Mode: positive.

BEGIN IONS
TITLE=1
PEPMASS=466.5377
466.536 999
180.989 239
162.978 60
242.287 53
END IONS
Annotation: Ion formula probably C32H68N+. This scan alone may not settle the call. tR 700 s.

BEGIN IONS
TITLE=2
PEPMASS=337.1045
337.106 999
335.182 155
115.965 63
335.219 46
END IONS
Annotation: Ion formula probably C27H13+. Possibly formed in the source. tR 710 s.

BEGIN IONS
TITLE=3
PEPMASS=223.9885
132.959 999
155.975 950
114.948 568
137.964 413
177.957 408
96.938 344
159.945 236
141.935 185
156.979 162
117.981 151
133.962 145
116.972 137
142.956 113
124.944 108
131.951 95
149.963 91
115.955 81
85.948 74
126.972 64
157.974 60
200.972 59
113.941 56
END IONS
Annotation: Reads as inorganic or metal-containing ion. (p = 0.80). tR 728 s.

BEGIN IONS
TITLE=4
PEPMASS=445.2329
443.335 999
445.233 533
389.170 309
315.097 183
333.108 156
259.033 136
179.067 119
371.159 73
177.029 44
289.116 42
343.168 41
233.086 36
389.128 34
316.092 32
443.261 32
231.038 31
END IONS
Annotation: Ion formula probably C20H39NaO7P+. tR 711 s.

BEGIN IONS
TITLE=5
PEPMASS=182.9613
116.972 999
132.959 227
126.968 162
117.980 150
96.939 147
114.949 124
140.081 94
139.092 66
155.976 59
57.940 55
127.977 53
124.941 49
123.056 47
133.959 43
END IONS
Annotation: Reads as inorganic or metal-containing ion. (p = 0.80). tR 729 s.

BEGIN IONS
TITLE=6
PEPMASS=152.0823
110.071 999 C5H8N3+ (C2H2O lost)
124.088 698 C6H10N3+ (CO lost)
109.075 507 C6H9N2+ (HNCO lost)
96.081 379 C6H10N+ (CN2O lost)
135.093 379
107.074 344
125.109 268
83.061 264 C4H7N2+ (C3H3NO lost)
106.067 245
93.050 218
136.099 210
111.094 199
122.082 185
150.093 163
92.050 161 C6H6N+ (CH4N2O lost)
123.092 155
111.059 147
149.070 147
95.067 131
92.906 126
END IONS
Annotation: Ion C7H10N3O+, likely [M+H]+ of C7H9N3O; structure open. (p = 0.89). tR 728 s.
Structure candidates for C7H11N3O2 [M+H-H2O]+, most likely first: 17% 1-Methyl-L-histidine, Cn1cnc(CC(N)C(=O)O)c1 | 83% other

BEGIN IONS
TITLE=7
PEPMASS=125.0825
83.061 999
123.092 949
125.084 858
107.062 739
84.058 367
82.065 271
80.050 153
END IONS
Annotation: Ion formula probably C5H9N4+. tR 730 s.

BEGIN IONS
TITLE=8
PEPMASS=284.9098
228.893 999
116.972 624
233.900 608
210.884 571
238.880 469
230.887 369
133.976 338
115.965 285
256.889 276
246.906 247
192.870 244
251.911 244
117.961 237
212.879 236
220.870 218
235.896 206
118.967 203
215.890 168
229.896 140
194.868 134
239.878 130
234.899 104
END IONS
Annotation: Reads as inorganic or metal-containing ion. (p = 0.80). tR 699 s.

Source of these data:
Sample origin: Homo sapiens
Acquired on: maXis
Preparation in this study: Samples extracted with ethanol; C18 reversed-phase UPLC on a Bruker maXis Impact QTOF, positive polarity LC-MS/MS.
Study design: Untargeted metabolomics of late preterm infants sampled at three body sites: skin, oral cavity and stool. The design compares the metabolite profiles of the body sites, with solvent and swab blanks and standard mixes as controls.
Material: oral cavity swab
Method: C18 RP-UPLC maXis Impact positive mode
Clinical group: healthy late preterm infant
